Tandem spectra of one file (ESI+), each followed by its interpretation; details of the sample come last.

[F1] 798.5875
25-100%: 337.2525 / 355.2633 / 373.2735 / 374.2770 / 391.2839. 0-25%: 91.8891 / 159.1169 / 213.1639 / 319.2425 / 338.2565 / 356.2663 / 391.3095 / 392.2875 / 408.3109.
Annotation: [2M+NH4]+ of C24H38O4; a weak lead is 7alpha-hydroxy-3-oxo-5beta-cholan-24-oate, CC(CCC(=O)O)C1CCC2C3C(O)CC4CC(=O)CCC4(C)C3CCC12C or something close to it. This ion alone may not settle the call. RT = 277 s.
Assigned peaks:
- 159.1169 C12H15+
- 213.1639 C16H21+
- 319.2425 C24H31+
- 337.2525 C24H33O+
- 355.2633 C24H35O2+
- 373.2735 C24H37O3+
- 391.2839 C24H39O4+
- 408.3109 C24H42NO4+

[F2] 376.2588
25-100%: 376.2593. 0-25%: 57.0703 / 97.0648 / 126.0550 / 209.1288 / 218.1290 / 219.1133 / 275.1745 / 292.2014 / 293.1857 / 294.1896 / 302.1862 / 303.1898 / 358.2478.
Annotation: Likely CC(C)(C)C(=O)Nc1cc(NC(=O)C(C)(C)C)cc(NC(=O)C(C)(C)C)c1 (C21H33N3O3, [M+H]+). RT = 279 s.
Assigned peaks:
- 57.0703 C4H9+
- 97.0648 C6H9O+
- 126.0550 C6H8NO2+
- 209.1288 C11H17N2O2+ loss of C10H17NO
- 218.1290 C12H16N3O+ loss of C9H18O2
- 219.1133 C12H15N2O2+ loss of C9H19NO
- 275.1745 C16H23N2O2+ loss of C5H11NO
- 292.2014 C16H26N3O2+ loss of C5H8O
- 293.1857 C16H25N2O3+ loss of C5H9N
- 302.1862 C17H24N3O2+ loss of C4H10O
- 358.2478 C21H32N3O2+ loss of H2O
- 376.2593 C21H34N3O3+ (precursor)
Chance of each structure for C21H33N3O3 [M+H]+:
- 0.71 CC(C)(C)C(=O)Nc1cc(NC(=O)C(C)(C)C)cc(NC(=O)C(C)(C)C)c1
- 0.29 other

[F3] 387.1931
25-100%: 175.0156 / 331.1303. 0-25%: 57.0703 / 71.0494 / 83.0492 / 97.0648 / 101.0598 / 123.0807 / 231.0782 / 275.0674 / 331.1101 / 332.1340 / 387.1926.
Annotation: Tentative composition C21H27N2O5+. RT = 282 s.
Assigned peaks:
- 57.0703 C4H9+
- 71.0494 C4H7O+
- 83.0492 C5H7O+
- 101.0598 C5H9O2+
- 123.0807 C8H11O+
- 275.0674 C13H11N2O5+ loss of C8H16
- 331.1303 C17H19N2O5+ loss of C4H8
- 387.1926 C21H27N2O5+ (precursor)

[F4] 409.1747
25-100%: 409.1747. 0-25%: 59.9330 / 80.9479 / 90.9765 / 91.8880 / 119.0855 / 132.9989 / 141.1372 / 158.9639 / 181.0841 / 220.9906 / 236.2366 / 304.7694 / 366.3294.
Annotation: Tentative composition C21H26N2NaO5+. This ion alone may not settle the call. RT = 283 s

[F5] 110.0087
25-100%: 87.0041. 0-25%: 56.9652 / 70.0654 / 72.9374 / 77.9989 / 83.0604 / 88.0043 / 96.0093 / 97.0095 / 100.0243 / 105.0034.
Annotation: Probably not a sample metabolite as such: magnesium adduct ion, MgC3H4NO2+. RT = 284 s

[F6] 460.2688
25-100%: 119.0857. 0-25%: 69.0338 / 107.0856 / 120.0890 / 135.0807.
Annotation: Tentative composition C26H38NO6+. A better scan would help confirm this. RT = 288 s.
Assigned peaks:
- 107.0856 C8H11+
- 119.0857 C9H11+
- 135.0807 C9H11O+

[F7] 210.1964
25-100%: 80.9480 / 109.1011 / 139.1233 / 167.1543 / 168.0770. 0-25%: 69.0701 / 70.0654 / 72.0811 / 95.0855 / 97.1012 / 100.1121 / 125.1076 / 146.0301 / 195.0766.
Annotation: Tentative composition C12H24N3+. RT = 290 s.
Assigned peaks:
- 69.0701 C5H9+ loss of C7H15N3
- 70.0654 C4H8N+ loss of C8H16N2
- 72.0811 C4H10N+ loss of C8H14N2
- 95.0855 C7H11+ loss of C5H13N3
- 97.1012 C7H13+ loss of C5H11N3
- 100.1121 C6H14N+ loss of C6H10N2
- 109.1011 C8H13+ loss of C4H11N3
- 125.1076 C7H13N2+ loss of C5H11N
- 139.1233 C8H15N2+ loss of C4H9N
- 167.1543 C10H19N2+ loss of C2H5N

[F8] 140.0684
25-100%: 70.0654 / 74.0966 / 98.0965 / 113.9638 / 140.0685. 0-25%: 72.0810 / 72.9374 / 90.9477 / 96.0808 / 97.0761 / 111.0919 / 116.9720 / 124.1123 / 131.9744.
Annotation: Tentative composition C5H11NNaO2+. This spectrum alone may not be enough to confirm it. RT = 292 s

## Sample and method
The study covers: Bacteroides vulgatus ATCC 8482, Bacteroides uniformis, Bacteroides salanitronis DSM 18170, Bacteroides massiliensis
MS platform: Q Exactive
Preparation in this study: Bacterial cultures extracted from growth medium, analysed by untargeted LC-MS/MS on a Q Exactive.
Sample: strain: Fusobacterium mortiferum; material: bacterial culture; time: 72 h; treatment: bile acids added
Dataset: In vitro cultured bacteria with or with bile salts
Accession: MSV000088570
